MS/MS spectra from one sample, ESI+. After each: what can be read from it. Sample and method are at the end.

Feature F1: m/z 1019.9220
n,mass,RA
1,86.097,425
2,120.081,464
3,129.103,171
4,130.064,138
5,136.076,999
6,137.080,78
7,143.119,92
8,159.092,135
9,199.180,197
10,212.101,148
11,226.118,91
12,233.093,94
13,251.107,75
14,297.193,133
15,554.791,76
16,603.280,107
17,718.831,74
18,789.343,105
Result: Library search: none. No confident formula. Fragments with one fitting formula: 159.092 C10H11N2+, 143.119 C7H15N2O+, 120.081 C8H10N+, 86.097 C5H12N+. Eluted at 5.5 min.

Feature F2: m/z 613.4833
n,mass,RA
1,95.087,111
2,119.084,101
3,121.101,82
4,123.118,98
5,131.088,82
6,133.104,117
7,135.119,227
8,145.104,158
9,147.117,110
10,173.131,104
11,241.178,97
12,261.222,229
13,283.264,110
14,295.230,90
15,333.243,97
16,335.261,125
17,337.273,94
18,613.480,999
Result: Tentative composition C39H65O5+. Eluted at 9.4 min.
Peak assignments: 95.087: C7H11+; 121.101: C9H13+; 123.118: C9H15+; 135.119: C10H15+; 147.117: C11H15+; 261.222: C18H29O+; 283.264: C18H35O2+; 295.230: C18H31O3+; 333.243: C21H33O3+; 335.261: C21H35O3+; 337.273: C21H37O3+; 613.480: C39H65O5+ precursor

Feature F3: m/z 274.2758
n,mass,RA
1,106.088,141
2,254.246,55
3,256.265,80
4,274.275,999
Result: The ion is C16H36NO2+. Eluted at 9.5 min.
Peak assignments: 106.088: C4H12NO2+; 256.265: C16H34NO+ (loss of H2O); 274.275: C16H36NO2+ precursor
Structure candidates, most likely first: Palmitic acid, CCCCCCCCCCCCCCCC(=O)O as [M+NH4]+, p=0.30; Lauryldiethanolamine, CCCCCCCCCCCCN(CCO)CCO as [M+H]+, p=0.08; none of these, p=0.62

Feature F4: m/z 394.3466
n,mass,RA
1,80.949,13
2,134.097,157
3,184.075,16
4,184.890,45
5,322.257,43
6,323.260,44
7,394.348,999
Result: [M+H]+ of C28H43N; best candidate, uncertain: DODPA, CC(C)(C)CC(C)(C)c1ccc(Nc2ccc(C(C)(C)CC(C)(C)C)cc2)cc1. Eluted at 9.7 min.
Peak assignments: 134.097: C9H12N+; 322.257: C23H32N+ (loss of C5H12); 394.348: C28H44N+ precursor
Structure candidates for C28H43N [M+H]+, most likely first: DODPA, CC(C)(C)CC(C)(C)c1ccc(Nc2ccc(C(C)(C)CC(C)(C)C)cc2)cc1, p=0.68; CCCCCC(C)(C)c1ccc(Nc2ccc(C(C)(C)CCCCC)cc2)cc1, p=0.12; CCC(C)(C)C(C)(C)c1ccc(Nc2ccc(C(C)(C)C(C)(C)CC)cc2)cc1, p=0.04; none of these, p=0.16

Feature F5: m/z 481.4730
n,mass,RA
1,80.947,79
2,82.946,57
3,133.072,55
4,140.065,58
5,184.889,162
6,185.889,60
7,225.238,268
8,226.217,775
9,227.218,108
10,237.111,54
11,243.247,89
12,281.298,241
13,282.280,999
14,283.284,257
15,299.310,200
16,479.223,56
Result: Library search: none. Tentative formulas, best first: C30H61N2O2+ (36% of fragment height). Eluted at 9.9 min.

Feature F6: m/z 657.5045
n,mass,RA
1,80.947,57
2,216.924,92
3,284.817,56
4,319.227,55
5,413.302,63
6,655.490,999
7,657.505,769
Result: Tentative composition C39H70NaO6+. Eluted at 10.0 min.

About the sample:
Species: Homo sapiens
Mass spectrometer: maXis
Preparation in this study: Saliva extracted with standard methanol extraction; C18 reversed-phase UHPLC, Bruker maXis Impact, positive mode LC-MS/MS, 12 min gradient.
This injection: method: Vials; time: time point 5; extract: methanol; material: saliva
Title: SEED - Saliva Metabolomics
Repository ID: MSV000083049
